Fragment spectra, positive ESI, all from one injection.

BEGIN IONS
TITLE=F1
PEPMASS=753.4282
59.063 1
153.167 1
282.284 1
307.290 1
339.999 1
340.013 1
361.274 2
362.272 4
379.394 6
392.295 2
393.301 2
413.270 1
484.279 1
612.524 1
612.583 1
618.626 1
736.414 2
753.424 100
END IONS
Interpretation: Ranked ion formulas (unconfirmed): C40H62N2NaO10+ (score 0.10, explains 62%). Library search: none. Observed at 522 s.

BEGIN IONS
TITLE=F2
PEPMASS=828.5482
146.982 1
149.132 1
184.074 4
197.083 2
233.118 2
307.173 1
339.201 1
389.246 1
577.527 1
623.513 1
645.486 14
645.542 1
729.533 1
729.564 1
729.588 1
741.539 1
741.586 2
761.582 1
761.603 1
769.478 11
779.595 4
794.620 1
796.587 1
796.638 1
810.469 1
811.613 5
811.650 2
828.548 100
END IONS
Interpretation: A weak lead: PC O-38:7;O, C46H80NO8P, [M+Na]+. Observed at 549 s.
Peak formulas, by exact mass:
146.982 C2H5NaO4P+
149.132 C11H17+
233.118 C14H17O3+
769.478 C43H71NaO8P+ loss of C3H9N
828.548 C46H80NNaO8P+ (precursor)

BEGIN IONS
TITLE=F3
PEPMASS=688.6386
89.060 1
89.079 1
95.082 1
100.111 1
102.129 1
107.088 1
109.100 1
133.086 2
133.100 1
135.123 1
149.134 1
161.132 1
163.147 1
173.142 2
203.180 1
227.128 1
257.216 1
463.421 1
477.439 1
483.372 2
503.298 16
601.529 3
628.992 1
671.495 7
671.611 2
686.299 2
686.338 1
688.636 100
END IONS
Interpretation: By mass alone: 102.129 C6H16N+, 100.111 C6H14N+, 89.060 C4H9O2+. No formula scored well. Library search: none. Observed at 556 s.

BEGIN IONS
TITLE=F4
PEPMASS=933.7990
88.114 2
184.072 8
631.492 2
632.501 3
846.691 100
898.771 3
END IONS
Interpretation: Likely formula C53H106NO8P ([M+NH4]+, ion C53H110N2O8P+). Observed at 560 s.
Peak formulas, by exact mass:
846.691 C48H97NO8P+ loss of C5H13N

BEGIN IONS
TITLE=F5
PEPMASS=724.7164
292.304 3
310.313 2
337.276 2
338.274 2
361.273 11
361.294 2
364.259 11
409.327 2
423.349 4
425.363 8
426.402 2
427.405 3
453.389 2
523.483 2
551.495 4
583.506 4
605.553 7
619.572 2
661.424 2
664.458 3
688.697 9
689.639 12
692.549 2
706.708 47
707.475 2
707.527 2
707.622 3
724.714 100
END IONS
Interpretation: Tentative composition C46H94NO4+. Likely class: Sphingolipids. Observed at 565 s.
Peak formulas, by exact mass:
688.697 C46H90NO2+ loss of 2 H2O
706.708 C46H92NO3+ loss of H2O
724.714 C46H94NO4+ (precursor)

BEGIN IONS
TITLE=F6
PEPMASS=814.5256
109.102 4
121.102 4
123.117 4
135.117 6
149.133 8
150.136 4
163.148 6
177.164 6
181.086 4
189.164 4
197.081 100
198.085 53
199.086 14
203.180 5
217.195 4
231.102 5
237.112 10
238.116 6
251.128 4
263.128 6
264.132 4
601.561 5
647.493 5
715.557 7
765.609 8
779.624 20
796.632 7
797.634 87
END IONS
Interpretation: By mass alone: 163.148 C12H19+, 149.133 C11H17+, 135.117 C10H15+. No formula scored well. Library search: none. Observed at 567 s.

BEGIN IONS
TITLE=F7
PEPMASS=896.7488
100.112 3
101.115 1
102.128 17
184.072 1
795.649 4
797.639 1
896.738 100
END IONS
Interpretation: By mass alone: 102.128 C6H16N+, 100.112 C6H14N+. No formula scored well. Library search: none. Observed at 571 s.

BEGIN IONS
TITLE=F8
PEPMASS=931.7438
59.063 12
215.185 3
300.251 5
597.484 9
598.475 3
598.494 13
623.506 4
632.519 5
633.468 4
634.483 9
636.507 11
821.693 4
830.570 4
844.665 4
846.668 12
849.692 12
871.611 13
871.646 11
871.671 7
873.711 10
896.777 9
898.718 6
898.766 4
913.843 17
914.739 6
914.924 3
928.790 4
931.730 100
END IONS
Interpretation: Tentative composition C59H99N2O6+. This ion alone may not settle the call. Observed at 580 s.

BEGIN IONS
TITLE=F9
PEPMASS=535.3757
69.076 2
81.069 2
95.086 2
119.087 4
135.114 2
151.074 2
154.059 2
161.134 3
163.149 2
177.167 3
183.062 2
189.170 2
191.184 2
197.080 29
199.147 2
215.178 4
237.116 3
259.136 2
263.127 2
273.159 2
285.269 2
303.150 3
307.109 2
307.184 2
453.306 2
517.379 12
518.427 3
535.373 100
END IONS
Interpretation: By mass alone: 163.149 C12H19+, 95.086 C7H11+. No formula scored well. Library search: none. Observed at 599 s.

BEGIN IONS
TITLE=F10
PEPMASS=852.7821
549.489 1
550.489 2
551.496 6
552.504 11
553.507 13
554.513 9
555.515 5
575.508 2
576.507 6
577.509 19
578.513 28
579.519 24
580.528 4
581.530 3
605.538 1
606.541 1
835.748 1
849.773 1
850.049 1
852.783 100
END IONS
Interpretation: No formula scored well. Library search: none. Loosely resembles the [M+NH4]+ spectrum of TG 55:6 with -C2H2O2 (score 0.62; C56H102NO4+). Observed at 622 s.

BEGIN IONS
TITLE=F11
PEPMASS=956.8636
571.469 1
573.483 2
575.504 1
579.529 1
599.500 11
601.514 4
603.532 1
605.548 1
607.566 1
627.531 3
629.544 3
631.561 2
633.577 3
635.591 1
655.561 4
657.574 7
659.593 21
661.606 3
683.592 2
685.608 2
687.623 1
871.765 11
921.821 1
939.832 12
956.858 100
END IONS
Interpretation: Composition C61H114NO6+; not identified further. This scan alone may not settle the call. Observed at 654 s.

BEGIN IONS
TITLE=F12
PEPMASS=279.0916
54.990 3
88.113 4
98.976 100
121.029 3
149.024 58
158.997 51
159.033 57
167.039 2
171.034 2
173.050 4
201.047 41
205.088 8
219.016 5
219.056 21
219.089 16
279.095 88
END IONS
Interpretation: Likely metal adduct ion. Observed at 658 s.

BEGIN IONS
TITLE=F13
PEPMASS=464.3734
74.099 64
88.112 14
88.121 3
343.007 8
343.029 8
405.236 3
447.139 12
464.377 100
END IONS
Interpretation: Tentative composition C28H50NO4+. This scan alone may not settle the call. Observed at 663 s.

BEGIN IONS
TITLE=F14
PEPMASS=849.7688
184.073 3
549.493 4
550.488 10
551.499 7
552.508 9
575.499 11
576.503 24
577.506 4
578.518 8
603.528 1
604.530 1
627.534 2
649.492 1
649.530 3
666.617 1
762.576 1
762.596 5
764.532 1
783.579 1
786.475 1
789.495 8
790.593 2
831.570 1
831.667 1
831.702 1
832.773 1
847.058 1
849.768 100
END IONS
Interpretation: Tentative composition C53H102NO6+. The selected precursor is its M+1 isotope peak. Observed at 725 s.

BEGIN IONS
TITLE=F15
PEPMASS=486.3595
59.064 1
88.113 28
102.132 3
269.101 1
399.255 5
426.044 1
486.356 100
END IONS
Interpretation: By mass alone: 88.113 C5H14N+. Ranked ion formulas (unconfirmed): C27H52NO4S+ (score 0.23, explains 62%). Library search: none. Observed at 856 s.

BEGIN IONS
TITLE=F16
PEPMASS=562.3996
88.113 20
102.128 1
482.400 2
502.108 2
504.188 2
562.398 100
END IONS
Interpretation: By mass alone: 88.113 C5H14N+. Ranked ion formulas (unconfirmed): C33H57NO4P+ (score 0.08, explains 71%). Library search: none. Observed at 896 s.

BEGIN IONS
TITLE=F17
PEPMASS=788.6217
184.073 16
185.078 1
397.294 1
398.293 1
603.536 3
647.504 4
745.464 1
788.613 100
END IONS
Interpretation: Probably PC 36:1, C44H86NO8P, as [M+H]+. Observed at 899 s.
Peak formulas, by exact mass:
184.073 C5H15NO4P+
397.294 C23H41O5+
398.293 C22H40NO5+
603.536 C39H71O4+
647.504 C36H72O7P+
788.613 C44H87NO8P+ (precursor)

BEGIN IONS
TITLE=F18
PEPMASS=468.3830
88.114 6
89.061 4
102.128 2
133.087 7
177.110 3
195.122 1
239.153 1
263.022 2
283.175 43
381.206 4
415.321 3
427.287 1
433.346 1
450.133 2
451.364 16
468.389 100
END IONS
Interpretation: By mass alone: 133.087 C6H13O3+, 102.128 C6H16N+. Often a marker: 133.087 (polyethylene glycol unit); isomers are possible. No formula scored well. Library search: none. Observed at 929 s.

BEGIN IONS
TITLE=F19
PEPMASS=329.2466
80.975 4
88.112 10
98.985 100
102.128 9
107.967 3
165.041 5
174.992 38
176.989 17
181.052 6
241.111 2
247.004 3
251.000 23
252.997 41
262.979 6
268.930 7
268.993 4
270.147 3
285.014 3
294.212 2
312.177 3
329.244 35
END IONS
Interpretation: By mass alone: 102.128 C6H16N+, 88.112 C5H14N+. No formula scored well. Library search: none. Observed at 939 s.

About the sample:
Run type: pooled QC
Study: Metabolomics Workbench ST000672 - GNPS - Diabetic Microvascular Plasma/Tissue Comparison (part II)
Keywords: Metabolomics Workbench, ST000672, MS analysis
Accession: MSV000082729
